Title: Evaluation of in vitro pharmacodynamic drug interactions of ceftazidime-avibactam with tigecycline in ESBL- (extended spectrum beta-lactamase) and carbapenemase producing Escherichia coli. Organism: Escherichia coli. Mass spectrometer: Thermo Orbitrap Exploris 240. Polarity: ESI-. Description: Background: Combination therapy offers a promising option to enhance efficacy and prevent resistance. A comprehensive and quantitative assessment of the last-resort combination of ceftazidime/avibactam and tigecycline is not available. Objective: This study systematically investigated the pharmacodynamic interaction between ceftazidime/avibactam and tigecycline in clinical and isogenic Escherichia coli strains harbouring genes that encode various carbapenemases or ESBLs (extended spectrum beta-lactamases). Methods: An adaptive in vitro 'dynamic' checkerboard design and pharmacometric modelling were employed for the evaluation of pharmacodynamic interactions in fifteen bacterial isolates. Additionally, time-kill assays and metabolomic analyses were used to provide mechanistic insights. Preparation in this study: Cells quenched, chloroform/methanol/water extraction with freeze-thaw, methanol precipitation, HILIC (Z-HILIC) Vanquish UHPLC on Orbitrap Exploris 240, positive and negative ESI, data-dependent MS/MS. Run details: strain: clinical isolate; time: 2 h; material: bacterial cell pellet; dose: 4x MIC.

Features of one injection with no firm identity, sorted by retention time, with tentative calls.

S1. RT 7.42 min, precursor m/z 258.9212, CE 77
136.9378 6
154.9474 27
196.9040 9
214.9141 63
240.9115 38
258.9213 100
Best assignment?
Reads as inorganic or metal-containing ion.

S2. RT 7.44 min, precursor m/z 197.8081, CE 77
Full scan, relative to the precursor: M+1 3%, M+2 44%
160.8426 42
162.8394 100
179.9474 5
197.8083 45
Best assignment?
Reads as inorganic or metal-containing ion.

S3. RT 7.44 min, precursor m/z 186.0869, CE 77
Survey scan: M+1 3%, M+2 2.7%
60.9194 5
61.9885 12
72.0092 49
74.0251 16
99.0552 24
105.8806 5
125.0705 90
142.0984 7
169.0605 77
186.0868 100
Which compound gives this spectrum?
Neutral losses: NH3 to 169.0605.

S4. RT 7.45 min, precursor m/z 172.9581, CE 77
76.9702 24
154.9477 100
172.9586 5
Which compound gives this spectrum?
Reads as inorganic or metal-containing ion. A better scan would help confirm this. The spectrum may be mixed.

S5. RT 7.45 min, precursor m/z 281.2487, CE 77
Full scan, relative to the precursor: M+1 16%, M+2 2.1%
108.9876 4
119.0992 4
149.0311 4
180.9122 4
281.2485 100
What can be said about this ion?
Composition C18H33O2-; not identified further.

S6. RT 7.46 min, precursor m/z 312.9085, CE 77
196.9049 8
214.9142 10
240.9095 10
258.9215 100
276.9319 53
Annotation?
Probably not a sample metabolite as such: silver adduct ion, AgC8H4N3O2S-.

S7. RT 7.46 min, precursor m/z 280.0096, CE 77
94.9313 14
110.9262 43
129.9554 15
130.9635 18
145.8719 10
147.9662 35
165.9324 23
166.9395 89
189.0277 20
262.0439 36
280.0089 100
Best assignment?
Reads as inorganic or metal-containing ion.

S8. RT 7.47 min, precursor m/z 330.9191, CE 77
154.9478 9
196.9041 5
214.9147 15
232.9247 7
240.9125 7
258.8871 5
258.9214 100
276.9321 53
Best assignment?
Reads as inorganic or metal-containing ion.

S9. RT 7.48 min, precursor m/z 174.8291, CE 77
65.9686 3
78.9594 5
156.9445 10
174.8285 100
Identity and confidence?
Reads as inorganic or metal-containing ion. A better scan would help confirm this.

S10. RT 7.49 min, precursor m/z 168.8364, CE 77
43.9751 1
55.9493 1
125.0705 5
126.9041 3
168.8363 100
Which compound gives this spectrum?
Reads as inorganic or metal-containing ion.

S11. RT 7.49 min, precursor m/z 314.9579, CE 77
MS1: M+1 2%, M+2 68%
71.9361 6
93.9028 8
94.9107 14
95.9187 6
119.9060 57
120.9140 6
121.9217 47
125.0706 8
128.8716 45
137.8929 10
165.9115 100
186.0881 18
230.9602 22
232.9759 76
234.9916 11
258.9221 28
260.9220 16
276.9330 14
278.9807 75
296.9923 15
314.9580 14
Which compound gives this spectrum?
Reads as inorganic or metal-containing ion.

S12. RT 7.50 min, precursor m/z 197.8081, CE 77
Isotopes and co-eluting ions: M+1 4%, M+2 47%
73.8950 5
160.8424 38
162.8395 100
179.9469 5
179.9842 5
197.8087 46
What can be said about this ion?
Reads as inorganic or metal-containing ion. A better scan would help confirm this.

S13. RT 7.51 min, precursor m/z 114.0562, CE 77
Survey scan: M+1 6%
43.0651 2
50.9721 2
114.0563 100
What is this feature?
Composition C5H8NO2-; not identified further. A better scan would help confirm this.

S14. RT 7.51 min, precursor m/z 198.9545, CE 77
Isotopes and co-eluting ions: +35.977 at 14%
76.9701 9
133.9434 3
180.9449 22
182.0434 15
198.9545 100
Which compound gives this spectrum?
Reads as inorganic or metal-containing ion.

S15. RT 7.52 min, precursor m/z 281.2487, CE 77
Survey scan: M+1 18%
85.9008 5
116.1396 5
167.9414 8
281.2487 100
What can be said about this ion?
Composition C18H33O2-; not identified further.

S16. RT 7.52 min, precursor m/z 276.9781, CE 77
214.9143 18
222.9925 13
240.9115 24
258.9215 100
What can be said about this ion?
Reads as inorganic or metal-containing ion.

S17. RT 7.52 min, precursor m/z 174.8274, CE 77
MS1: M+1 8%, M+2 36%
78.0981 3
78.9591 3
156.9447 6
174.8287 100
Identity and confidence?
Reads as inorganic or metal-containing ion. A better scan would help confirm this.

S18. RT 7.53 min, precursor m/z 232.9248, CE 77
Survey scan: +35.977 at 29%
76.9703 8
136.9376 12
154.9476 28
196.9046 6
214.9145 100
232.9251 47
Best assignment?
Reads as inorganic or metal-containing ion.

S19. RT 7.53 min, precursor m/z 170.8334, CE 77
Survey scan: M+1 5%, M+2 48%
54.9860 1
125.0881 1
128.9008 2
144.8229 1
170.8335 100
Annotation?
Reads as inorganic or metal-containing ion.
